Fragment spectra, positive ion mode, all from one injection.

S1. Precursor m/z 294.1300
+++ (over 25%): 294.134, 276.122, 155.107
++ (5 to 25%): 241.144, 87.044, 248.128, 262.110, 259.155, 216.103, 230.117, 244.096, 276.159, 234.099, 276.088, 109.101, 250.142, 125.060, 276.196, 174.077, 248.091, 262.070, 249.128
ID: Small ions: 174.077 C8H8N5+, 155.107 C9H15O2+, 125.060 C7H9O2+, 109.101 C8H13+, 87.044 C4H7O2+. No confident formula. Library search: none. Eluted at 217 s.

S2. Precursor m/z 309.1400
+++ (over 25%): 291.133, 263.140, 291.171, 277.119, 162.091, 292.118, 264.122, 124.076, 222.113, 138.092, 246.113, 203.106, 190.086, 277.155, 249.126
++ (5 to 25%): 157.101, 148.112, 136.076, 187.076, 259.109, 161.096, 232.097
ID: Likely metal adduct ion. Eluted at 217 s.

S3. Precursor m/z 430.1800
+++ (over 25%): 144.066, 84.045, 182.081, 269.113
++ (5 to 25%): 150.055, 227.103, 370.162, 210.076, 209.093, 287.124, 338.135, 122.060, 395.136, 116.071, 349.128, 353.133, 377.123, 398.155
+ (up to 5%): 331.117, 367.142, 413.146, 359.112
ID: Small ions: 144.066 C6H10NO3+, 122.060 C7H8NO+, 116.071 C5H10NO2+, 84.045 C4H6NO+. Often a marker: 84.045 (glutamate or glutamine fragment); isomers are possible. No confident formula. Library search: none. Eluted at 218 s.

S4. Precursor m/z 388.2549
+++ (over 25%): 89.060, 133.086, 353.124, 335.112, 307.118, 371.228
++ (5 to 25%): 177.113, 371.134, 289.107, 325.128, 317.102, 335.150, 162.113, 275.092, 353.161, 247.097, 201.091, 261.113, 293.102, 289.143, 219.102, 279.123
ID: Tentatively Octaethylene glycol, OCCOCCOCCOCCOCCOCCOCCOCCO (C16H34O9, [M+NH4]+). Eluted at 218 s.

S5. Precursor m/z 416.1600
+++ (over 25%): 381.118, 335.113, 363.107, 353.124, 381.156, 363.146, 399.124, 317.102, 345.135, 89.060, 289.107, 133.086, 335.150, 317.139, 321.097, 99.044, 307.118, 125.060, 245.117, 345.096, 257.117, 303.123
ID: Small ions: 133.086 C6H13O3+, 125.060 C7H9O2+, 99.044 C5H7O2+, 89.060 C4H9O2+. Often a marker: 133.086 (polyethylene glycol unit), 89.060 (polyethylene glycol unit); isomers are possible. No confident formula. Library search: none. Eluted at 219 s.

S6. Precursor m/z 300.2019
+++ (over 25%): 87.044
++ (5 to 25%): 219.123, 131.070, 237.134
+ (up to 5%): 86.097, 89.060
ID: Tentatively Hexaethylene glycol, OCCOCCOCCOCCOCCOCCO (C12H26O7, [M+NH4]+). Eluted at 219 s.
Structure candidates for C12H26O7 [M+NH4]+, most likely first: Hexaethylene glycol, OCCOCCOCCOCCOCCOCCO (61%) | other (39%)
Fragment ions: 237.134 C10H21O6+ (loss of C2H9NO) | 219.123 C10H19O5+ (loss of C2H11NO2) | 131.070 C6H11O3+ | 87.044 C4H7O2+

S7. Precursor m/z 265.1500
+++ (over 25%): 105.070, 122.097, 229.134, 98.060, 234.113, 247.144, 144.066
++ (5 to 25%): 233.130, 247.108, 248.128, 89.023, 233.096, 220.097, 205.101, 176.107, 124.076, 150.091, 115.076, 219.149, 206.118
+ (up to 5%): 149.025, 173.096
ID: Small ions: 144.066 C6H10NO3+, 122.097 C8H12N+, 98.060 C5H8NO+. No confident formula. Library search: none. Eluted at 220 s.

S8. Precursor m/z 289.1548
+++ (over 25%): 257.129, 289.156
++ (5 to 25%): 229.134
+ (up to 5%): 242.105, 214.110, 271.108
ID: Tentatively COC(=O)c1ccc(C)cc1C1=NC(C)(C(C)C)C(=O)N1 (C16H20N2O3, [M+H]+). Eluted at 220 s.
Structure candidates for C16H20N2O3 [M+H]+, most likely first: COC(=O)c1ccc(C)cc1C1=NC(C)(C(C)C)C(=O)N1 (62%) | Imazamethabenz methyl (meta), COC(=O)c1cc(C)ccc1C1=NC(C)(C(C)C)C(=O)N1 (16%) | Rollipyrrole, C=CC1=C(C)C(=O)NC1(C=C1NC(=O)C(CC)=C1C)OC (6%) | CCC1=C(C)C(=O)NC1=Cc1[nH]c(C)c(C(=O)OC)c1C (4%) | other (12%)
Fragment ions: 289.156 C16H21N2O3+ (precursor) | 257.129 C15H17N2O2+ (loss of CH4O) | 229.134 C14H17N2O+ (loss of C2H4O2)

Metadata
Source given for the study: environmental samples
Instrument: Q Exactive
Sample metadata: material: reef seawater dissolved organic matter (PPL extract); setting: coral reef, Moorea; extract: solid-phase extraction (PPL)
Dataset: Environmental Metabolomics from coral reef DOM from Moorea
